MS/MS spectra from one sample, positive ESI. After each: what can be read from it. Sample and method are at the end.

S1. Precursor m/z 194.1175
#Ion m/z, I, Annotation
58.0656, 156, C3H8N+ (C8H8O2 lost)
89.0599, 22, 
107.0492, 23, C7H7O+ (C4H9NO lost)
135.0441, 500, C8H7O2+ (C3H9N lost)
136.0477, 22, 
166.1230, 12, 
170.9732, 11, 
194.1177, 999, C11H16NO2+ (precursor)
Result: Tentatively (4-carboxyphenyl)methyl-trimethylazanium, C[N+](C)(C)Cc1ccc(C(=O)O)cc1 or a related isomer (C11H16NO2, [M]+). (p = 0.52). RT 2.0 min.
Chance of each structure for C11H16NO2 [M]+: (4-carboxyphenyl)methyl-trimethylazanium, C[N+](C)(C)Cc1ccc(C(=O)O)cc1 30%; (3-carboxyphenyl)methyl-trimethylazanium, C[N+](C)(C)Cc1cccc(C(=O)O)c1 6%; something else 64%

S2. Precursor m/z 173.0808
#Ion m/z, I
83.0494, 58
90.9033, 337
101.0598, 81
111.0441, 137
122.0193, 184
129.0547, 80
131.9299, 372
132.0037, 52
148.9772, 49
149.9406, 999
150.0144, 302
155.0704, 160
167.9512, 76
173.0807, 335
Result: Composition C8H13O4+; not identified further. Possibly formed in the source. Much of the strong signal is not assigned to this ion. RT 2.1 min.

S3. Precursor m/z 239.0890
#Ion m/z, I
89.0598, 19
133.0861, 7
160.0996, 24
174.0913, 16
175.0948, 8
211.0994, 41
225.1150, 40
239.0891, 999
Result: Tentative composition C10H16NaO5+. This ion alone may not settle the call. RT 2.1 min.

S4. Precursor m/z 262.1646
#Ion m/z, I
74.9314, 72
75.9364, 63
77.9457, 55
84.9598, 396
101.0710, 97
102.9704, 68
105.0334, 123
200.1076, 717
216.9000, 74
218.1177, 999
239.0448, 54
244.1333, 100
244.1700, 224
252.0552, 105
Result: Tentative composition C12H24NO5+. A better scan would help confirm this. RT 2.1 min.

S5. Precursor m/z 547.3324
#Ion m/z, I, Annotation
73.0649, 21, 
87.0443, 150, C4H7O2+
89.0598, 999, C4H9O2+
131.0695, 20, 
133.0860, 579, C6H13O3+
134.0894, 22, 
177.1122, 94, C8H17O4+
338.2167, 24, 
447.3419, 21, 
Result: Likely dodecaethylene glycol, OCCOCCOCCOCCOCCOCCOCCOCCOCCOCCOCCOCCO (C24H50O13, [M+H]+). Class: Organooxygen compounds. (p = 0.84). RT 2.1 min.
Chance of each structure for C24H50O13 [M+H]+: dodecaethylene glycol, OCCOCCOCCOCCOCCOCCOCCOCCOCCOCCOCCOCCO 84%; something else 16%

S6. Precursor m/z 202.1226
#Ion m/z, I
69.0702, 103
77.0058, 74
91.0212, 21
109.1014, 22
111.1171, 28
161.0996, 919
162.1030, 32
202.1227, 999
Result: Tentative composition C13H16NO+. Possibly formed in the source. RT 2.1 min.

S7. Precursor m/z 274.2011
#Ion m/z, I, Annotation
51.9734, 89, 
72.0813, 243, C4H10N+
74.0603, 605, C3H8NO+
81.0700, 427, C6H9+ (C8H19NO4 lost)
84.9598, 460, 
100.0757, 638, C5H10NO+ (C9H18O3 lost)
123.1170, 999, C9H15+ (C5H13NO4 lost)
127.8410, 102, 
156.1387, 223, C9H18NO+ (C5H10O3 lost)
161.1002, 456, 
210.9504, 209, 
246.1857, 527, 
256.1346, 199, 
256.1709, 254, 
Result: Tentative composition C14H28NO4+. (p = 0.55). RT 2.1 min.
Chance of each structure for C14H27NO4 [M+H]+: CC(C)(C)OC(=O)CC1CC(CCN)OC(C)(C)O1 37%; something else 63%

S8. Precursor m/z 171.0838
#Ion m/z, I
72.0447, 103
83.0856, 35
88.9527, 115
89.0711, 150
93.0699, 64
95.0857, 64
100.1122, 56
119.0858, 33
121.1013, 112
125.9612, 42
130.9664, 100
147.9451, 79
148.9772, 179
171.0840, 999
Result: Tentative composition C9H15OS+. This ion alone may not settle the call. RT 2.1 min.

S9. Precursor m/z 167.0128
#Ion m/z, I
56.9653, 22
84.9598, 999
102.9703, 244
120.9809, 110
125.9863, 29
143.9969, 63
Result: Reads as inorganic or metal-containing ion. (p = 0.80). RT 2.2 min.

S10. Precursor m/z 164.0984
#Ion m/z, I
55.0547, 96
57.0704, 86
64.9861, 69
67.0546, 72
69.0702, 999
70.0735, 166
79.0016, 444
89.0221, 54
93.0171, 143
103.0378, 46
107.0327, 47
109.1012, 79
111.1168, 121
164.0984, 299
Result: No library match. Formula: undetermined. RT 2.2 min.

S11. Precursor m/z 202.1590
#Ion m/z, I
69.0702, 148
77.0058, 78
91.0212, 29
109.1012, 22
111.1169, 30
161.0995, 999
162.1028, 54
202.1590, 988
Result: Composition C14H20N+; not identified further. A better scan would help confirm this. RT 2.2 min.

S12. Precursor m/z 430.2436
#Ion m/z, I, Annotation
81.0700, 82, C6H9+
84.0809, 63, C5H10N+ tetrahydropyridinium (piperidine type)
99.0441, 44, C5H7O2+
102.0914, 74, C5H12NO+
115.0390, 121, C5H7O3+
123.1169, 263, C9H15+
159.0653, 251, C7H11O4+
176.0918, 44, C7H14NO4+
216.1234, 999, C10H18NO4+
217.1268, 38, 
242.1386, 36, 
430.2438, 278, C21H36NO8+ (precursor)
Result: Likely COC(=O)CCC(=O)OCCN1C(C)(C)CC(OC(=O)CCC(=O)OC)CC1(C)C (C21H35NO8, [M+H]+). Class: Carboxylic acids and derivatives. (p = 0.78). RT 2.2 min.
Chance of each structure for C21H35NO8 [M+H]+: COC(=O)CCC(=O)OCCN1C(C)(C)CC(OC(=O)CCC(=O)OC)CC1(C)C 78%; something else 22%

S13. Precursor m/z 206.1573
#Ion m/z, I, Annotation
69.0702, 83, C5H9+ (C5H15NOS lost)
77.0058, 84, C2H5OS+ (C8H19N lost)
111.1169, 27, 
150.0915, 149, 
161.0996, 999, C8H17OS+ (C2H7N lost)
162.1030, 47, 
164.1072, 116, 
Result: Tentative composition C10H24NOS+. This ion alone may not settle the call. (p = 0.67). RT 2.2 min.

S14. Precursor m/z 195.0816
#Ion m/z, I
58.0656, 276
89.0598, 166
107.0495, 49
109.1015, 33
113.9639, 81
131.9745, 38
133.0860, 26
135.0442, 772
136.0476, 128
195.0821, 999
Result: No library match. Formula: undetermined. Low-mass fragments fit 89.0598 C4H9O2+, 58.0656 C3H8N+. Often a marker: 89.0598 (polyethylene glycol unit); isomers are possible. RT 2.3 min.

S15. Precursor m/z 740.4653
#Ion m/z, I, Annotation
87.0442, 160, C4H7O2+
89.0598, 999, C4H9O2+
131.0699, 47, C6H11O3+
133.0860, 560, C6H13O3+
175.0969, 22, 
177.1126, 147, C8H17O4+
447.3497, 22, 
Result: Likely HO-PEG16-OH, OCCOCCOCCOCCOCCOCCOCCOCCOCCOCCOCCOCCOCCOCCOCCOCCO (C32H66O17, [M+NH4]+). Class: Organooxygen compounds. (p = 0.83). RT 2.3 min.
Chance of each structure for C32H66O17 [M+NH4]+: HO-PEG16-OH, OCCOCCOCCOCCOCCOCCOCCOCCOCCOCCOCCOCCOCCOCCOCCOCCO 83%; something else 17%

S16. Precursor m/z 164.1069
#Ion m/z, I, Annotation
55.0547, 85, C4H7+ (C6H7NO lost)
57.0704, 180, C4H9+ (C6H5NO lost)
64.9861, 263, 
67.0546, 58, C5H7+ (C5H7NO lost)
69.0702, 999, C5H9+ (C5H5NO lost)
70.0735, 172, 
79.0016, 882, 
85.1013, 72, 
89.0222, 46, 
93.0171, 94, 
111.1169, 94, 
122.0965, 495, C8H12N+ (C2H2O lost)
146.0966, 133, C10H12N+ (H2O lost)
164.1084, 180, C10H14NO+ (precursor)
Result: Likely formula C10H13NO ([M+H]+, ion C10H14NO+). (p = 0.78). RT 2.3 min.

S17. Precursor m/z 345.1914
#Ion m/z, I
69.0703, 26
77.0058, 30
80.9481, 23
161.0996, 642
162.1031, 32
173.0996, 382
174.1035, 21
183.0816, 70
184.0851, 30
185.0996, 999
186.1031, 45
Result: Tentative composition C21H26N2NaO+. This ion alone may not settle the call. Much of the strong signal is not assigned to this ion. RT 2.3 min.

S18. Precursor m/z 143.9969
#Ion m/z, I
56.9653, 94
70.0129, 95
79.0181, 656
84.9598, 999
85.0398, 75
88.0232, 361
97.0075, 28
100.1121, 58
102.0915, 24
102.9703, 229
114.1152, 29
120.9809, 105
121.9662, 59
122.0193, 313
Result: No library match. Formula: undetermined. Low-mass fragments fit 79.0181 C5H3O+. RT 2.3 min.

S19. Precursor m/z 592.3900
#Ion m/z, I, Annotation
59.0495, 42, C3H7O+
73.0652, 25, 
80.9480, 26, 
87.0441, 229, C4H7O2+
89.0598, 999, C4H9O2+
90.0635, 27, 
103.0751, 21, 
131.0702, 42, C6H11O3+
133.0859, 592, C6H13O3+
147.1020, 28, 
177.1119, 150, C8H17O4+
191.1279, 27, 
257.1246, 20, 
447.3500, 31, 
Result: Likely formula C26H54O13 ([M+NH4]+, ion C26H58NO13+). Class: Organooxygen compounds. (p = 0.81). RT 2.4 min.
Chance of each structure for C26H54O13 [M+NH4]+: CCOCCOCCOCCOCCOCCOCCOCCOCCOCCOCCOCCOCCO 16%; OCCOCCOCCOCCOCCOCCCCOCCOCCOCCOCCOCCOCCO 9%; something else 75%

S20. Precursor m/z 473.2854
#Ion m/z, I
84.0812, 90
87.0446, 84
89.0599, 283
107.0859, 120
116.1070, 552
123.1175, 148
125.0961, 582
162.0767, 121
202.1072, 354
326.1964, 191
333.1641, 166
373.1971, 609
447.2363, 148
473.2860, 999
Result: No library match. Ranked ion formulas (unconfirmed): C23H41N2O8+ 0.12. Low-mass fragments fit 123.1175 C9H15+, 107.0859 C8H11+, 89.0599 C4H9O2+, 87.0446 C4H7O2+, 84.0812 C5H10N+. Often a marker: 89.0599 (polyethylene glycol unit); isomers are possible. RT 2.4 min.

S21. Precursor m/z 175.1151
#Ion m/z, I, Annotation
55.0547, 28, C4H7+ (C5H12OS lost)
57.0703, 72, C4H9+ (C5H10OS lost)
58.9954, 11, C2H3S+ (C7H16O lost)
62.9903, 10, CH3OS+ (C8H16 lost)
69.0702, 219, C5H9+ (C4H10OS lost)
77.0058, 246, C2H5OS+ (C7H14 lost)
81.0700, 28, C6H9+ (C3H10OS lost)
83.0856, 116, C6H11+ (C3H8OS lost)
91.0212, 33, C3H7OS+ (C6H12 lost)
123.1168, 20, C9H15+ (H4OS lost)
125.1324, 15, C9H17+ (H2OS lost)
146.0601, 10, 
156.0807, 11, 
175.1152, 999, C9H19OS+ (precursor)
Result: Likely formula C9H18OS ([M+H]+, ion C9H19OS+). (p = 0.78). RT 2.4 min.

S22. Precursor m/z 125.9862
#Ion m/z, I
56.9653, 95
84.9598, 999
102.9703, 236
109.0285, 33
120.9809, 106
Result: Probably not a sample metabolite as such: calcium adduct ion, CaC3H4NO2+. (p = 0.65). RT 2.4 min.

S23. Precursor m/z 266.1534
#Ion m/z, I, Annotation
136.1121, 31, 
160.1121, 91, C11H14N+ (C7H6O lost)
164.1072, 49, C10H14NO+ (C8H6 lost)
178.1227, 999, C11H16NO+ (C7H4 lost)
179.1261, 252, 
220.1333, 128, 
221.1370, 45, 
248.1441, 32, 
266.1536, 393, C18H20NO+ (precursor)
Result: Tentative composition C18H20NO+. A better scan would help confirm this. (p = 0.80). RT 2.5 min.

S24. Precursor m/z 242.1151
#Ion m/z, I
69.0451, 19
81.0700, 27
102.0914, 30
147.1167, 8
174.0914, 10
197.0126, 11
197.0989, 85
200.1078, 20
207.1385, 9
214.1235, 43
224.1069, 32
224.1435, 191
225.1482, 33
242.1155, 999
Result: Composition C13H17NNaO2+; not identified further. This ion alone may not settle the call. RT 2.5 min.

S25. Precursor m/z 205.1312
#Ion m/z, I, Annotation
140.1435, 69, C9H18N+ (CNNaO lost)
149.0961, 84, C10H13O+ (H5N2Na lost)
160.1124, 135, 
161.1197, 88, 
164.1071, 45, C10H14NO+ (H4NNa lost)
174.1275, 55, 
175.1356, 59, 
176.1077, 42, 
178.1204, 786, C9H17NNaO+ (HCN lost)
205.1313, 999, C10H18N2NaO+ (precursor)
Result: Composition C10H18N2NaO+; not identified further. A better scan would help confirm this. (p = 0.92). RT 2.5 min.

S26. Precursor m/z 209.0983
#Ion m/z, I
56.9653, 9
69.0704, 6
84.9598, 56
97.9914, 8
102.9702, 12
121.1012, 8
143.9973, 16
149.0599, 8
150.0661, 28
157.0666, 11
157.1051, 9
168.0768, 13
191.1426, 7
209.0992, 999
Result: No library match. Formula: undetermined. Low-mass fragments fit 121.1012 C9H13+, 69.0704 C5H9+. RT 2.5 min.

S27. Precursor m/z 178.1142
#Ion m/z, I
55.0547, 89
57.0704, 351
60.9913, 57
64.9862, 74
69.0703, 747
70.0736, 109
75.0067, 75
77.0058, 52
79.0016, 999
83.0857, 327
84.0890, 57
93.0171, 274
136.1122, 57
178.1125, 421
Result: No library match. Formula: undetermined. RT 2.6 min.

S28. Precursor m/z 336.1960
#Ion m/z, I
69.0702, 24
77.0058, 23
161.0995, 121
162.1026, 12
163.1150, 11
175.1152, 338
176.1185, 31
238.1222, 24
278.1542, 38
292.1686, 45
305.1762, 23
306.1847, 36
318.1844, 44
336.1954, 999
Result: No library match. Formula: undetermined. Precursor loses H2O to 318.1844, CH2O to 306.1847. Low-mass fragments fit 69.0702 C5H9+. RT 2.6 min.

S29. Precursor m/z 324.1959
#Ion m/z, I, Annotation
80.9480, 12, 
197.0969, 14, C14H13O+ (C7H13NO lost)
238.1231, 37, C16H16NO+ (C5H10O lost)
252.1379, 69, C17H18NO+ (C4H8O lost)
266.1537, 132, C18H20NO+ (C3H6O lost)
267.1581, 9, 
277.1451, 11, 
278.8088, 10, 
280.1687, 46, C19H22NO+ (C2H4O lost)
294.1844, 28, C20H24NO+ (CH2O lost)
301.0792, 30, 
306.1502, 11, 
306.1828, 69, 
324.1958, 999, C21H26NO2+ (precursor)
Result: Tentative composition C21H26NO2+. (p = 0.80). RT 2.6 min.

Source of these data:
Source given for the study: environmental samples
Mass spectrometer: Q Exactive
Preparation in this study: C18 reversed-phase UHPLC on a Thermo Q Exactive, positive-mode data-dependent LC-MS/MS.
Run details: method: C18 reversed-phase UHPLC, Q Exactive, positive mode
Project: EMP 500 Metabolomics
